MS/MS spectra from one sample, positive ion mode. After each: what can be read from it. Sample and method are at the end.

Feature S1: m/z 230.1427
80.0488 (5, C5H6N+), 95.0843 (6, C7H11+), 107.0595 (11, C6H7N2+), 118.9670 (23), 119.9723 (9), 121.9758 (4), 129.9694 (6), 145.9528 (3), 148.0870 (100, C8H10N3+ (loss of C4H6N2)), 149.0898 (4), 172.0862 (5, C10H10N3+ (loss of C2H6N2)), 230.1391 (68, C12H16N5+ precursor)
Result: Best ion formula, uncertain: C12H16N5+. (p = 0.59). tR 10.6 min.

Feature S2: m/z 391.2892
95.0847 (13, C7H11+), 105.0693 (14, C8H9+), 109.0993 (13, C8H13+), 119.0843 (17, C9H11+), 121.1005 (17, C9H13+), 133.0995 (27, C10H13+), 135.1160 (24, C10H15+), 145.1004 (18, C11H13+), 147.1161 (36, C11H15+), 149.1326 (14, C11H17+), 157.1009 (14, C12H13+), 159.1154 (56, C12H15+), 161.1320 (38, C12H17+), 173.1323 (29, C13H17+), 175.1477 (15, C13H19+), 177.1253 (15, C12H17O+), 185.1325 (13, C14H17+), 199.1485 (20, C15H19+), 213.1627 (18, C16H21+), 337.2511 (32, C24H33O+ (loss of 3 H2O)), 355.2622 (100, C24H35O2+ (loss of 2 H2O)), 356.2650 (25)
Result: Ion C24H39O4+, likely [M+H]+ of C24H38O4; structure open. Class: Steroids and steroid derivatives. (p = 0.81). tR 4.8 min.
Structure candidates, most likely first: CC(CCC(=O)O)C1CCC2C3CC(=O)C4CC(O)CCC4(C)C3CCC12C as [M+H]+ 16% | 3beta,7beta-Dihydroxychol-5-en-24-oic Acid, CC(CCC(=O)O)C1CCC2C3C(O)C=C4CC(O)CCC4(C)C3CCC12C as [M+H]+ 6% | Muricholic acid, CC(CCC(=O)O)C1CCC2C3C(O)C(O)C4CC(O)CCC4(C)C3CCC12C as [M+H-H2O]+ 4% | 12alpha-hydroxy-3-oxo-5beta-cholan-24-oate, CC(CCC(=O)O)C1CCC2C3CCC4CC(=O)CCC4(C)C3CC(O)C12C as [M+H]+ 4% | something else 70%

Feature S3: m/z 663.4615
327.0721 (3), 383.1374 (6, C22H24O4P+), 439.2033 (32, C26H32O4P+), 440.2062 (8), 495.2660 (100, C30H40O4P+), 496.2703 (35), 551.3293 (70, C34H48O4P+), 552.3320 (26), 607.3884 (46, C38H56O4P+ (loss of C4H8)), 608.3938 (16), 609.4014 (4, C38H58O4P+ (loss of C4H6)), 663.4525 (21)
Result: Likely Tris(2,4-di-tert-butylphenyl)phosphate, CC(C)(C)c1ccc(OP(=O)(Oc2ccc(C(C)(C)C)cc2C(C)(C)C)Oc2ccc(C(C)(C)C)cc2C(C)(C)C)c(C(C)(C)C)c1 (C42H63O4P, [M+H]+). Class: Organic phosphoric acids and derivatives. (p = 0.84). tR 11.2 min.
Structure candidates for C42H63O4P [M+H]+, most likely first: Tris(2,4-di-tert-butylphenyl)phosphate, CC(C)(C)c1ccc(OP(=O)(Oc2ccc(C(C)(C)C)cc2C(C)(C)C)Oc2ccc(C(C)(C)C)cc2C(C)(C)C)c(C(C)(C)C)c1 84% | something else 16%

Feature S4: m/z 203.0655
117.0566 (4), 133.0766 (5, C8H9N2+ (loss of C3H2S)), 133.9761 (5), 136.0226 (3, C7H6NS+ (loss of C4H5N)), 159.0894 (10, C10H11N2+ (loss of CS)), 163.0295 (9), 164.0381 (7), 170.0858 (7), 188.0392 (24), 201.2418 (3), 203.0625 (100, C11H11N2S+ precursor)
Result: Ion C11H11N2S+, likely [M+H]+ of C11H10N2S; structure open. Class: Benzimidazoles. (p = 0.80). tR 12.1 min.
Structure candidates, most likely first: 1,6-dimethyl-[1,3]thiazolo[3,2-a]benzimidazole, Cc1ccc2c(c1)nc1scc(C)n12 as [M+H]+ 27% | 1,4-dimethyl-[1,3]thiazolo[3,2-a]benzimidazol-4-ium, Cc1csc2n1c1ccccc1[n+]2C as [M]+ 15% | Cc1ccc2nc3scc(C)n3c2c1 as [M+H]+ (in silico) 10% | something else 48%

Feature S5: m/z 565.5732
184.8889 (7), 281.2947 (15, C18H37N2+), 282.2797 (100, C18H36NO+), 283.2827 (15), 284.8118 (6), 299.3060 (33, C18H39N2O+), 309.3276 (16, C20H41N2+), 310.3099 (69, C20H40NO+), 311.3148 (20), 327.3416 (18), 346.7906 (9), 563.3654 (7)
Result: Likely N-[2-(hexadecanoylamino)ethyl]octadecanamide, CCCCCCCCCCCCCCCCCC(=O)NCCNC(=O)CCCCCCCCCCCCCCC or a close isomer (C36H72N2O2, [M+H]+). Class: Fatty Acyls. (p = 0.73). tR 9.7 min.
Structure candidates for C36H72N2O2 [M+H]+, most likely first: N-[2-(hexadecanoylamino)ethyl]octadecanamide, CCCCCCCCCCCCCCCCCC(=O)NCCNC(=O)CCCCCCCCCCCCCCC 73% | something else 27%

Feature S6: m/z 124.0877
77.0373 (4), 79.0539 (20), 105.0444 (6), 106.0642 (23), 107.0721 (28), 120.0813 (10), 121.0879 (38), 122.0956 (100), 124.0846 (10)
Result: Best ion formula, uncertain: C6H10N3+. A better scan would help confirm this. Much of the strong signal is not assigned to this ion. tR 12.1 min.

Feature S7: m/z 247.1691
107.0589 (11, C6H7N2+), 124.0864 (100, C6H10N3+), 125.0908 (5), 148.0860 (24, C8H10N3+ (loss of C4H9N3)), 165.1130 (10, C8H13N4+ (loss of C4H6N2)), 189.1138 (4)
Result: Best ion formula, uncertain: C12H19N6+. (p = 0.74). tR 8.8 min.

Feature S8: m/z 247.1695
83.0584 (5, C4H7N2+), 107.0594 (6, C6H7N2+), 124.0866 (100, C6H10N3+), 125.0895 (9), 148.0860 (29, C8H10N3+ (loss of C4H9N3)), 149.0865 (4), 165.1125 (10, C8H13N4+ (loss of C4H6N2)), 203.1396 (3)
Result: Best ion formula, uncertain: C12H19N6+. (p = 0.74). tR 8.3 min.

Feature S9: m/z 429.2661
93.0692 (3, C7H9+), 137.0945 (4, C9H13O+), 149.1313 (3, C11H17+), 187.1496 (5), 353.2458 (5, C24H33O2+ (loss of C2H4O3)), 355.2635 (8, C24H35O2+ (loss of C2H2O3)), 413.3032 (7), 429.2606 (100, C26H37O5+ precursor)
Result: Best ion formula, uncertain: C26H37O5+. A better scan would help confirm this. (p = 0.73). tR 4.9 min.

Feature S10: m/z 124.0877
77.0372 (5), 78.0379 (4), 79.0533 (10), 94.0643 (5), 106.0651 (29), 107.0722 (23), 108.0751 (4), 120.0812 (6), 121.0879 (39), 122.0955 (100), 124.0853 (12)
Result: Best ion formula, uncertain: C6H10N3+. A better scan would help confirm this. Much of the strong signal is not assigned to this ion. tR 11.6 min.

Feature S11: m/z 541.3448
112.1121 (7, C7H14N+), 129.1390 (34, C7H17N2+), 151.0738 (17, C9H11O2+), 155.1185 (7, C8H15N2O+), 191.0692 (100, C11H11O3+), 192.0710 (6), 206.1180 (10, C12H16NO2+), 247.1404 (7), 248.1331 (7), 303.1744 (11, C22H23O+), 319.2021 (11), 351.2780 (8, C24H35N2+), 360.2307 (9, C25H30NO+), 362.2441 (20), 377.2527 (32), 378.2631 (7, C22H36NO4+), 393.2841 (9), 467.2552 (6, C27H35N2O5+ (loss of C3H10N2)), 524.3092 (7, C30H42N3O5+ (loss of NH3))
Result: Ion C30H45N4O5+, likely [M+H]+ of C30H44N4O5; structure open. (p = 0.88). tR 2.9 min.

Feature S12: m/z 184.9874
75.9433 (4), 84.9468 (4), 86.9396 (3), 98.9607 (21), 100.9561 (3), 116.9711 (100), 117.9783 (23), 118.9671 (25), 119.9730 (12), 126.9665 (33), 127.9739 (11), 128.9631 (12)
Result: Likely inorganic or metal-containing ion. (p = 0.80). tR 10.8 min.

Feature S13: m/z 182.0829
65.0386 (6, C5H5+), 77.0379 (7, C6H5+ phenyl), 91.0536 (100, C7H7+ benzyl/tropylium), 92.0558 (15), 95.0483 (43, C6H7O+ (*c1ccc(O)cc1)), 96.0472 (8), 97.9689 (43), 103.0530 (6, C8H7+ (loss of CH5NO3)), 105.0436 (6), 107.0505 (7, C7H7O+ hydroxybenzyl), 108.0431 (8, C6H6NO+ (loss of C3H6O2)), 109.0642 (9, C7H9O+ (*Cc1ccc(O)cc1)), 113.9622 (22), 118.9427 (9), 119.0484 (68, C8H7O+ (loss of CH5NO2)), 120.0483 (8), 123.0426 (52, C7H7O2+ (loss of C2H5NO)), 128.9367 (9), 131.9727 (7), 136.0758 (69, C8H10NO+ tyrosine immonium), 138.0546 (8, C7H8NO2+ (loss of C2H4O)), 156.0651 (5, C7H10NO3+ (loss of C2H2))
Result: Likely Tyrosine, NC(Cc1ccc(O)cc1)C(=O)O (C9H11NO3, [M+H]+). Class: Carboxylic acids and derivatives. (p = 0.86). tR 0.3 min.
Structure candidates for C9H11NO3 [M+H]+, most likely first: Tyrosine, NC(Cc1ccc(O)cc1)C(=O)O 86% | something else 14%

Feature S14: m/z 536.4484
72.0804 (2, C4H10N+), 112.0771 (2), 114.0635 (2), 394.3113 (2), 430.3381 (5), 448.3427 (50, C27H46NO4+ (loss of C4H12N2)), 449.3454 (14), 450.3466 (4), 465.3698 (14, C27H49N2O4+ (loss of C4H9N)), 466.3759 (3), 519.4160 (36, C31H55N2O4+ (loss of NH3)), 520.4225 (17), 521.4240 (3), 534.2763 (2), 536.4415 (100, C31H58N3O4+ precursor)
Result: Ion C31H58N3O4+, likely [M+H]+ of C31H57N3O4; structure open. Class: Steroids and steroid derivatives. (p = 0.88). tR 3.6 min.
Structure candidates for C31H57N3O4 [M+H]+, most likely first: CC(CCC(=O)NCCCNCCCCN)C1CCC2C3C(O)C(O)C4CC(O)CCC4(C)C3CCC12C (in silico) 13% | Spermidine-CA, CC(CCC(=O)NCCCNCCCCN)C1CCC2C3C(O)CC4CC(O)CCC4(C)C3CC(O)C12C (in silico) 3% | something else 84%

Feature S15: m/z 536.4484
72.0793 (2), 180.1017 (2, C10H14NO2+), 412.3304 (2), 430.3367 (5), 431.3412 (2), 447.3600 (2, C27H47N2O3+ (loss of C4H11NO)), 448.2499 (2), 448.3448 (41, C27H46NO4+ (loss of C4H12N2)), 449.3419 (16), 450.3469 (2), 465.3709 (9, C27H49N2O4+ (loss of C4H9N)), 466.3643 (2, C26H48N3O4+ (loss of C5H10)), 519.4146 (37, C31H55N2O4+ (loss of NH3)), 520.4213 (14), 521.4226 (2), 534.2809 (2), 534.4222 (2), 536.4422 (100, C31H58N3O4+ precursor)
Result: Ion C31H58N3O4+, likely [M+H]+ of C31H57N3O4; structure open. Class: Steroids and steroid derivatives. (p = 0.88). tR 3.6 min.
Structure candidates for C31H57N3O4 [M+H]+, most likely first: CC(CCC(=O)NCCCNCCCCN)C1CCC2C3C(O)C(O)C4CC(O)CCC4(C)C3CCC12C (in silico) 13% | Spermidine-CA, CC(CCC(=O)NCCCNCCCCN)C1CCC2C3C(O)CC4CC(O)CCC4(C)C3CC(O)C12C (in silico) 3% | something else 84%

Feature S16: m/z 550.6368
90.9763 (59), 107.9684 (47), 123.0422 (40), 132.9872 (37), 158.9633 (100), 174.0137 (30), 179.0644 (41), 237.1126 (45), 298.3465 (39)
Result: Likely inorganic or metal-containing ion. A better scan would help confirm this. (p = 0.77). tR 11.9 min.

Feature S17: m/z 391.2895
109.1017 (10, C8H13+), 119.0837 (10, C9H11+), 131.0847 (11, C10H11+), 133.1008 (12, C10H13+), 135.1154 (11, C10H15+), 145.1007 (61, C11H13+), 147.1164 (23, C11H15+), 149.1313 (22, C11H17+), 159.1167 (19, C12H15+), 161.1316 (16, C12H17+), 187.1489 (11, C14H19+), 199.1473 (26, C15H19+), 201.1632 (14, C15H21+), 213.1633 (14, C16H21+), 215.1793 (19, C16H23+), 227.1789 (13, C17H23+), 309.2575 (100, C23H33+ (loss of CH6O4)), 310.2593 (24), 319.2418 (13, C24H31+ (loss of H8O4)), 337.2518 (27, C24H33O+ (loss of 3 H2O)), 355.2649 (46, C24H35O2+ (loss of 2 H2O)), 356.2655 (13)
Result: Tentatively 12-Ketolithocholic acid, CC(CCC(=O)O)C1CCC2C3CCC4CC(O)CCC4(C)C3CC(=O)C12C (C24H38O4, [M+H]+). Class: Steroids and steroid derivatives. (p = 0.56). tR 5.7 min.
Structure candidates for C24H38O4 [M+H]+, most likely first: 12-Ketolithocholic acid, CC(CCC(=O)O)C1CCC2C3CCC4CC(O)CCC4(C)C3CC(=O)C12C 56% | CC(CC(O)C(=O)O)C1CCC2C3CCC4CCCCC4(C)C3CC(=O)C12C 5% | 7beta-Hydroxy-12-oxo-5beta-cholan-24-oic Acid, CC(CCC(=O)O)C1CCC2C3C(O)CC4CCCCC4(C)C3CC(=O)C12C 4% | something else 35%

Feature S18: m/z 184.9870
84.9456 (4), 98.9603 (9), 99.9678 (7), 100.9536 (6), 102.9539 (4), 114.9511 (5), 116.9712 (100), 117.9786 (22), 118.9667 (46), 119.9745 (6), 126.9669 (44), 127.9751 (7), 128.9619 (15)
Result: Likely inorganic or metal-containing ion. (p = 0.80). tR 10.5 min.

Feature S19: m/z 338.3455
81.0695 (28, C6H9+), 83.0850 (65, C6H11+), 93.0686 (31, C7H9+), 95.0853 (41, C7H11+), 97.0638 (29, C6H9O+), 97.1011 (100, C7H13+), 100.0755 (40, C5H10NO+), 107.0843 (65, C8H11+), 109.0999 (29, C8H13+), 111.0788 (29, C7H11O+), 111.1167 (31, C8H15+), 114.0911 (38, C6H12NO+), 121.1015 (40, C9H13+), 135.1164 (64, C10H15+), 137.1331 (18, C10H17+), 142.1224 (27, C8H16NO+), 149.1327 (42, C11H17+), 156.1388 (22, C9H18NO+), 177.1604 (19), 198.1846 (24, C12H24NO+), 303.3055 (26, C22H39+ (loss of H2O + NH3)), 321.3137 (29, C22H41O+ (loss of NH3))
Result: A weak lead: FA 22:1 amide, C22H43NO, [M+H]+. (p = 0.50). tR 9.7 min.

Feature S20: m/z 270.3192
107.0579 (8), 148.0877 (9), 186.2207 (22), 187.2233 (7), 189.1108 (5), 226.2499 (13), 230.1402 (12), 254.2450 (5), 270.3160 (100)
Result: Best ion formula, uncertain: C18H40N+. tR 12.1 min.

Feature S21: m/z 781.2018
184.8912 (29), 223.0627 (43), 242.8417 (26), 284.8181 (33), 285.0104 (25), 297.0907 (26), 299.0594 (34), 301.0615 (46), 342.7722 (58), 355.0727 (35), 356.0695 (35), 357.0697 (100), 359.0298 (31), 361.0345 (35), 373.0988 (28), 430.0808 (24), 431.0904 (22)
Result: Likely siloxane background ion. A better scan would help confirm this. (p = 0.92). tR 10.0 min.

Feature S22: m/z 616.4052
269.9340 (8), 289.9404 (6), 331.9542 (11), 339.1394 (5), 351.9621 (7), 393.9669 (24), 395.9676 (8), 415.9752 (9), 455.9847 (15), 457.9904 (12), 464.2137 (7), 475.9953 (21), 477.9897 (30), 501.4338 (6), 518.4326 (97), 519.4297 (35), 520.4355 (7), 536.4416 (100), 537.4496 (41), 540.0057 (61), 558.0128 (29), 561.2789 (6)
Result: Ion C31H58N3O7S+, likely [M+H]+ of C31H57N3O7S; structure open. Much of the strong signal is not assigned to this ion. tR 4.1 min.

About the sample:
Organism: Mus musculus
Acquired on: maXis
Time: before C21
Genotype: TH-Cre
Treatment: control virus (no DREADD) with C21
Material: feces
Tags: mouse, enteric nervous system
